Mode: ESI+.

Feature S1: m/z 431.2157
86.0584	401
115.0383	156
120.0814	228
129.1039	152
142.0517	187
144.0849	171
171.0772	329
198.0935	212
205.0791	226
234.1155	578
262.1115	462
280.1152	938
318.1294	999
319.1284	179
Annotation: Low-mass fragments fit 120.0814 C8H10N+, 115.0383 C5H7O3+. Possible markers: 120.0814 (phenylalanine immonium). Observed at 1.6 min.

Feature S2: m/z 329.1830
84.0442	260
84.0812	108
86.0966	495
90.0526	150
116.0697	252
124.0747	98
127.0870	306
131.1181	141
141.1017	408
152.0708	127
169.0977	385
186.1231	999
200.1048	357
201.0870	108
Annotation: Tentatively Asn-Val-Pro, CC(C)C(NC(=O)C(N)CC(N)=O)C(=O)N1CCCC1C(=O)O or a related isomer (C14H24N4O5, [M+H]+). Class: Carboxylic acids and derivatives. Estimated probability 0.50. Observed at 1.4 min.
Peak assignments: 84.0442 = C4H6NO+; 84.0812 = C5H10N+; 86.0966 = C5H12N+; 116.0697 = C5H10NO2+; 124.0747 = C7H10NO+; 127.0870 = C6H11N2O+; 131.1181 = C6H15N2O+; 141.1017 = C7H13N2O+; 152.0708 = C8H10NO2+; 169.0977 = C8H13N2O2+; 186.1231 = C8H16N3O2+; 201.0870 = C8H13N2O4+
Candidates for C14H24N4O5 [M+H]+, with the chance of each: Asn-Val-Pro, CC(C)C(NC(=O)C(N)CC(N)=O)C(=O)N1CCCC1C(=O)O (41%); not listed (59%)

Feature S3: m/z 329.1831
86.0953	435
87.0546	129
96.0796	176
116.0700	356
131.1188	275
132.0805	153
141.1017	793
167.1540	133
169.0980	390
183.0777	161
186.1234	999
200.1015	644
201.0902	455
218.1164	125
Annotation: Ion C14H25N4O5+, likely [M+H]+ of C14H24N4O5; structure open. Class: Carboxylic acids and derivatives. This scan alone may not settle the call. Estimated probability 0.93. Observed at 1.4 min.
Peak assignments: 87.0546 = C3H7N2O+; 116.0700 = C5H10NO2+; 132.0805 = C9H10N+; 141.1017 = C7H13N2O+; 167.1540 = C10H19N2+; 186.1234 = C8H16N3O2+; 218.1164 = C13H16NO2+
Candidates for C14H24N4O5 [M+H]+, with the chance of each: Asn-Val-Pro, CC(C)C(NC(=O)C(N)CC(N)=O)C(=O)N1CCCC1C(=O)O (37%); not listed (63%)

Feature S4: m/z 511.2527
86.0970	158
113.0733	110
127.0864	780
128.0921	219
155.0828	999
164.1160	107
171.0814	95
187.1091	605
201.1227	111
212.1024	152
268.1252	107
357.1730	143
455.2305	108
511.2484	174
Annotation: Composition C22H35N6O8+; not identified further. This scan alone may not settle the call. Estimated probability 0.90. Observed at 1.2 min.
Peak assignments: 86.0970 = C5H12N+; 127.0864 = C6H11N2O+; 187.1091 = C11H13N3+•; 201.1227 = C9H17N2O3+; 212.1024 = C9H14N3O3+; 268.1252 = C7H18N5O6+; 357.1730 = C10H25N6O8+; 511.2484 = C22H35N6O8+ (precursor)

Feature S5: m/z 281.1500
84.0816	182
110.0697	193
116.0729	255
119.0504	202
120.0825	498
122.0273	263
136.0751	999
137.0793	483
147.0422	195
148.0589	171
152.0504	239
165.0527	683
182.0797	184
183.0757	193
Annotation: Ion C14H21N2O4+, likely [M+H]+ of C14H20N2O4; structure open. Much of the strong signal is not assigned to this ion. Observed at 1.4 min.

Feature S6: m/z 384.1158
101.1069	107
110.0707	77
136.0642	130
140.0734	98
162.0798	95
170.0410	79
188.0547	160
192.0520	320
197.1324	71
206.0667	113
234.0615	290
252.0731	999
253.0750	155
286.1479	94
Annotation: [M+H]+ of C14H17N5O8; best candidate, uncertain: S-N6-succinyladenosine, O=C(O)CC(Nc1ncnc2c1ncn2C1OC(CO)C(O)C1O)C(=O)O. Estimated probability 0.58. Observed at 1.9 min.
Peak assignments: 101.1069 = C5H13N2+; 110.0707 = C5H8N3+; 188.0547 = C7H10NO5+; 192.0520 = C7H6N5O2+; 252.0731 = C9H10N5O4+
Candidates for C14H17N5O8 [M+H]+, with the chance of each: S-N6-succinyladenosine, O=C(O)CC(Nc1ncnc2c1ncn2C1OC(CO)C(O)C1O)C(=O)O (58%); not listed (42%)

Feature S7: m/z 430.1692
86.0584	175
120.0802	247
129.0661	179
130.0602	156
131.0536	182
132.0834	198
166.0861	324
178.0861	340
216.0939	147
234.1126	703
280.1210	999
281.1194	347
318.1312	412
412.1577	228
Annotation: Composition C19H28NO10+; not identified further. This scan alone may not settle the call. Observed at 1.5 min.

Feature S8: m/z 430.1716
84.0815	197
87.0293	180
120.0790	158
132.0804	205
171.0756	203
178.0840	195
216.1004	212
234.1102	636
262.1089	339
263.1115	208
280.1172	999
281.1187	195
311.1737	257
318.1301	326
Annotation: Ion C19H28NO10+, likely [M+H]+ of C19H27NO10; structure open. This scan alone may not settle the call. Estimated probability 0.91. Observed at 1.4 min.
Peak assignments: 84.0815 = C5H10N+; 132.0804 = C9H10N+; 216.1004 = C13H14NO2+; 263.1115 = C11H19O7+; 280.1172 = C14H18NO5+; 311.1737 = C16H25NO5+•; 318.1301 = C14H22O8+•

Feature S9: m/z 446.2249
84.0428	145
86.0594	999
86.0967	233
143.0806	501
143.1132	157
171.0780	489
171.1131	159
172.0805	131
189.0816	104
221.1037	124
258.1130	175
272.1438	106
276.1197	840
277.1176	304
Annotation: Ion C18H32N5O8+, likely [M+H]+ of C18H31N5O8; structure open. This scan alone may not settle the call. Estimated probability 0.91. Observed at 1.7 min.
Peak assignments: 86.0594 = C4H8NO+; 86.0967 = C5H12N+; 143.0806 = C6H11N2O2+; 171.0780 = C10H9N3+•; 171.1131 = C8H15N2O2+; 221.1037 = C10H13N4O2+; 258.1130 = C15H16NO3+; 272.1438 = C8H22N3O7+; 276.1197 = C10H18N3O6+
Candidates for C18H31N5O8 [M+H]+, with the chance of each: CC(C)CC(NC(=O)CN)C(=O)N1CC(O)CC1C(=O)NCC(=O)NC(CO)C(=O)O (in silico) (7%); CCC(C)C(NC(=O)CN)C(=O)N1CC(O)CC1C(=O)NCC(=O)NC(CO)C(=O)O (in silico) (3%); not listed (90%)

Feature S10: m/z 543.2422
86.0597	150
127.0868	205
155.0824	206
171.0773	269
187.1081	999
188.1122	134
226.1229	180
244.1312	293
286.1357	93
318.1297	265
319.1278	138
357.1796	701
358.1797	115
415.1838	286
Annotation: Ion C22H35N6O10+, likely [M+H]+ of C22H34N6O10; structure open. This scan alone may not settle the call. Estimated probability 0.80. Observed at 1.0 min.
Peak assignments: 86.0597 = C4H8NO+; 127.0868 = C6H11N2O+; 187.1081 = C8H15N2O3+; 226.1229 = C15H16NO+; 286.1357 = C7H20N5O7+; 318.1297 = C12H20N3O7+; 319.1278 = C16H19N2O5+; 357.1796 = C20H25N2O4+

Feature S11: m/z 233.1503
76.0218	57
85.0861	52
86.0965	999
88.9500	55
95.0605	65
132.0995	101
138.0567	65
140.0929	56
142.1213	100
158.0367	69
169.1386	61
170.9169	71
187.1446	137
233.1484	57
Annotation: Ion C10H21N2O4+, likely [M+H]+ of C10H20N2O4; structure open. Class: Carboxylic acids and derivatives. Estimated probability 0.80. Observed at 1.2 min.
Peak assignments: 86.0965 = C5H12N+; 95.0605 = C5H7N2+; 187.1446 = C9H19N2O2+; 233.1484 = C10H21N2O4+ (precursor)

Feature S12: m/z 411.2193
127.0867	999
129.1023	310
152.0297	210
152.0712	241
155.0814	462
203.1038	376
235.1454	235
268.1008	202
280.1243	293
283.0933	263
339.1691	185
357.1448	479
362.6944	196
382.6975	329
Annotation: Low-mass fragments fit 152.0712 C8H10NO2+, 129.1023 C6H13N2O+, 127.0867 C6H11N2O+. Observed at 1.6 min.

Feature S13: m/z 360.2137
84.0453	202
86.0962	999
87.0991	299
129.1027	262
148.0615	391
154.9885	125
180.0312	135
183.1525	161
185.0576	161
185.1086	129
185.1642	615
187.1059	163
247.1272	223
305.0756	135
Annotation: Ion C16H30N3O6+, likely [M+H]+ of C16H29N3O6; structure open. This scan alone may not settle the call. Estimated probability 0.74. Observed at 1.6 min.
Peak assignments: 86.0962 = C5H12N+; 129.1027 = C6H13N2O+; 185.0576 = C10H7N3O+•; 185.1642 = C10H21N2O+; 247.1272 = C10H19N2O5+
Candidates for C16H29N3O6 [M+H]+, with the chance of each: Leu-Val-Glu, CC(C)CC(N)C(=O)NC(C(=O)NC(CCC(=O)O)C(=O)O)C(C)C (12%); Ile-Val-Glu, CCC(C)C(N)C(=O)NC(C(=O)NC(CCC(=O)O)C(=O)O)C(C)C (8%); Val-Ile-Glu, CCC(C)C(NC(=O)C(N)C(C)C)C(=O)NC(CCC(=O)O)C(=O)O (4%); CCCC(NC(=O)C(N)CC(C)C)C(=O)NC(CCC(=O)O)C(=O)O (in silico) (3%); not listed (73%)

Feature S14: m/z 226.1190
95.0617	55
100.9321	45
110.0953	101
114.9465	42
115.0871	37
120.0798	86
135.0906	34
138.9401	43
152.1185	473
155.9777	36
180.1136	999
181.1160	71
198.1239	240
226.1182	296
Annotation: Best ion formula, uncertain: C10H16N3O3+. Class: Carboxylic acids and derivatives. Estimated probability 0.80. Observed at 1.6 min.
Peak assignments: 110.0953 = C7H12N+; 120.0798 = C8H10N+; 152.1185 = C8H14N3+; 180.1136 = C9H14N3O+; 198.1239 = C9H16N3O2+; 226.1182 = C10H16N3O3+ (precursor)

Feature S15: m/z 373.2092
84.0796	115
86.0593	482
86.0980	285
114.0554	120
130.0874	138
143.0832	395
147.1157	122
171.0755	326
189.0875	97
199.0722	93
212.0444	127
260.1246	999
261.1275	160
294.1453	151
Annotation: Best ion formula, uncertain: C16H29N4O6+. This scan alone may not settle the call. Estimated probability 0.75. Observed at 1.9 min.
Peak assignments: 86.0593 = C4H8NO+; 114.0554 = C5H8NO2+; 147.1157 = C11H15+; 171.0755 = C7H11N2O3+; 189.0875 = C7H13N2O4+; 199.0722 = C8H11N2O4+; 260.1246 = C10H18N3O5+; 294.1453 = C14H20N3O4+

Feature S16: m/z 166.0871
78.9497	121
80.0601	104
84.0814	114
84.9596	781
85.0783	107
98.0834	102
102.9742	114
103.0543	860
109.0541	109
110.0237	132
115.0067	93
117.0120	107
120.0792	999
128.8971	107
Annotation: Best ion formula, uncertain: C9H12NO2+. This scan alone may not settle the call. Observed at 1.9 min.

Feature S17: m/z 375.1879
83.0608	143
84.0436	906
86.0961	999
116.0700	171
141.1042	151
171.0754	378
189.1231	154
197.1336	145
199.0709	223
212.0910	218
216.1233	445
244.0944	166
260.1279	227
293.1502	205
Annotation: Ion C15H27N4O7+, likely [M+H]+ of C15H26N4O7; structure open. This scan alone may not settle the call. Estimated probability 0.87. Observed at 1.8 min.
Peak assignments: 83.0608 = C4H7N2+; 84.0436 = C4H6NO+; 86.0961 = C5H12N+; 116.0700 = C5H10NO2+; 171.0754 = C7H11N2O3+; 189.1231 = C8H17N2O3+; 199.0709 = C8H11N2O4+; 212.0910 = C10H14NO4+; 216.1233 = C10H18NO4+; 260.1279 = C13H16N4O2+•

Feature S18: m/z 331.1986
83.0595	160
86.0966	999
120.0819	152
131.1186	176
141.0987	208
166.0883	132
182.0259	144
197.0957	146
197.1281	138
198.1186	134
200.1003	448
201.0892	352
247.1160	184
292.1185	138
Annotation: Composition C14H27N4O5+; not identified further. This scan alone may not settle the call. Observed at 1.3 min.

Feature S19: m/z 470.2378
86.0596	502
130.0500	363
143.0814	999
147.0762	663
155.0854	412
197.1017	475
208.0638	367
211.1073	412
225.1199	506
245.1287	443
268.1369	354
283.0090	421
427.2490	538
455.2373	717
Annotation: Low-mass fragments fit 155.0854 C12H11+, 147.0762 C5H11N2O3+, 143.0814 C6H11N2O2+, 130.0500 C5H8NO3+, 86.0596 C4H8NO+. Observed at 1.3 min.

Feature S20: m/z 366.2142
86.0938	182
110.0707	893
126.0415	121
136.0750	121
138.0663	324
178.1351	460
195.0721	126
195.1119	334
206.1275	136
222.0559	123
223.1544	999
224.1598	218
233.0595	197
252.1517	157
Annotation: Best ion formula, uncertain: C17H28N5O4+. Estimated probability 0.58. Observed at 1.5 min.
Peak assignments: 110.0707 = C5H8N3+; 136.0750 = C8H10NO+; 138.0663 = C6H8N3O+; 178.1351 = C12H18O+•; 195.1119 = C10H15N2O2+; 206.1275 = C11H16N3O+; 223.1544 = C11H19N4O+
Candidates for C17H27N5O4 [M+H]+, with the chance of each: CCC(C)C(NC(=O)C(N)Cc1cnc[nH]1)C(=O)N1CCCC1C(=O)O (19%); CCC(C)C(N)C(=O)NC(Cc1cnc[nH]1)C(=O)N1CCCC1C(=O)O (12%); CC(C)CC(NC(=O)C(N)Cc1cnc[nH]1)C(=O)N1CCCC1C(=O)O (9%); CC(C)CC(N)C(=O)NC(Cc1cnc[nH]1)C(=O)N1CCCC1C(=O)O (6%); not listed (54%)

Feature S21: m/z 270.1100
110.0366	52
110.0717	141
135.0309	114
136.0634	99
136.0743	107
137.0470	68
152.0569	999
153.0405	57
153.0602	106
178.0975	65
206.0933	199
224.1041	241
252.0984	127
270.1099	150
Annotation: Losses from the precursor: H2O to 252.0984, CH2O2 to 224.1041, CH2O2 + H2O to 206.0933. Observed at 1.0 min.

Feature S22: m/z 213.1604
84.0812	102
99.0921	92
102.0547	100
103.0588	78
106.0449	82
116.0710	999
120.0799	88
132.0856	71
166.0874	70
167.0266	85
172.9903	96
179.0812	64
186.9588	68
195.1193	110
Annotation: Best ion formula, uncertain: C11H21N2O2+. Estimated probability 0.55. Observed at 1.4 min.
Peak assignments: 84.0812 = C5H10N+; 99.0921 = C5H11N2+; 102.0547 = C4H8NO2+; 116.0710 = C5H10NO2+; 120.0799 = C8H10N+

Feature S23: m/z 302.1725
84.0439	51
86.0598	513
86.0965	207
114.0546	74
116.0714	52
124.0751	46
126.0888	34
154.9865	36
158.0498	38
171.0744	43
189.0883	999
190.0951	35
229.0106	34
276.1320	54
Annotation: Composition C13H24N3O5+; not identified further. This scan alone may not settle the call. Observed at 1.1 min.

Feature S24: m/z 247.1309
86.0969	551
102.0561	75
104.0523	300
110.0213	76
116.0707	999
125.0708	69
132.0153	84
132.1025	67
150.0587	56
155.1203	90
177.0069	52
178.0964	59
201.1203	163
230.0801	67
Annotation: Low-mass fragments fit 132.1025 C6H14NO2+, 116.0707 C5H10NO2+, 86.0969 C5H12N+. Possible markers: 86.0969 (leucine or isoleucine immonium). Observed at 1.6 min.

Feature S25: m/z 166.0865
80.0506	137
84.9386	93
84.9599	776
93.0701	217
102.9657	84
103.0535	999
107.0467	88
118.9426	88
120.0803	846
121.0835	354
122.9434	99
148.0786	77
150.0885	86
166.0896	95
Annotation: [M+H]+ of C9H11NO2, probably Phenylalanine, NC(Cc1ccccc1)C(=O)O. This scan alone may not settle the call. Estimated probability 0.74. Observed at 1.9 min.
Peak assignments: 93.0701 = C7H9+ (piece *Cc1ccccc1); 103.0535 = C8H7+; 120.0803 = C8H10N+ phenylalanine immonium
Candidates for C9H11NO2 [M+H]+, with the chance of each: Phenylalanine, NC(Cc1ccccc1)C(=O)O (74%); not listed (26%)

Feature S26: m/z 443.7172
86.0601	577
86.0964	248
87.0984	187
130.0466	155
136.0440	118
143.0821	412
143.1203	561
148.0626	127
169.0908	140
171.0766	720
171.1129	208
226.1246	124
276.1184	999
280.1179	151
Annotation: Low-mass fragments fit 86.0964 C5H12N+, 86.0601 C4H8NO+. Possible markers: 86.0964 (leucine or isoleucine immonium). Observed at 1.8 min.

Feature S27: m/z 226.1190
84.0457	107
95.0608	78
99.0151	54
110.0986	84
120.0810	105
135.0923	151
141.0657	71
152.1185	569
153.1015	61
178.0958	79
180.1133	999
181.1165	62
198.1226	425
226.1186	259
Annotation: Ion C10H16N3O3+, likely [M+H]+ of C10H15N3O3; structure open. Class: Carboxylic acids and derivatives. Estimated probability 0.72. Observed at 1.6 min.
Peak assignments: 95.0608 = C5H7N2+; 120.0810 = C8H10N+; 135.0923 = C8H11N2+; 141.0657 = C6H9N2O2+; 152.1185 = C8H14N3+; 153.1015 = C8H13N2O+; 180.1133 = C9H14N3O+; 198.1226 = C9H16N3O2+; 226.1186 = C10H16N3O3+ (precursor)

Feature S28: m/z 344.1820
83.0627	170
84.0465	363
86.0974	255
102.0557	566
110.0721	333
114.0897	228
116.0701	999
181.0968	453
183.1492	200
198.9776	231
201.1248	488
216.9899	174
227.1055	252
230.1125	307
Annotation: Ion C15H26N3O6+, likely [M+H]+ of C15H25N3O6; structure open. Estimated probability 0.72. Observed at 1.3 min.
Peak assignments: 102.0557 = C4H8NO2+; 116.0701 = C5H10NO2+; 181.0968 = C9H13N2O2+; 183.1492 = C10H19N2O+; 201.1248 = C12H15N3+•; 227.1055 = C13H13N3O+•; 230.1125 = C9H16N3O4+
Candidates for C15H25N3O6 [M+H]+, with the chance of each: Glu-Val-Pro, CC(C)C(NC(=O)C(N)CCC(=O)O)C(=O)N1CCCC1C(=O)O (7%); Asp-Leu-Pro, CC(C)CC(NC(=O)C(N)CC(=O)O)C(=O)N1CCCC1C(=O)O (5%); Asp-Ile-Pro, CCC(C)C(NC(=O)C(N)CC(=O)O)C(=O)N1CCCC1C(=O)O (4%); Leu-Asp-Pro, CC(C)CC(N)C(=O)NC(CC(=O)O)C(=O)N1CCCC1C(=O)O (3%); not listed (81%)

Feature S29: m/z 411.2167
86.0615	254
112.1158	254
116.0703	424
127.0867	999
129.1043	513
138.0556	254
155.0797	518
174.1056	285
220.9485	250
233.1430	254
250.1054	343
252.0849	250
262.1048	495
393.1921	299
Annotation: Low-mass fragments fit 138.0556 C7H8NO2+, 127.0867 C6H11N2O+, 116.0703 C5H10NO2+. Observed at 1.7 min.

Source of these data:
Source given for the study: multiple bacteria species
MS platform: maXis
Sample metadata: time: 72 h anaerobic incubation; method: polar C18 reverse phase, positive ESI, maXis Q-ToF; medium: fecal culture medium with bile salts; material: bacterial culture; extract: methanol
Project: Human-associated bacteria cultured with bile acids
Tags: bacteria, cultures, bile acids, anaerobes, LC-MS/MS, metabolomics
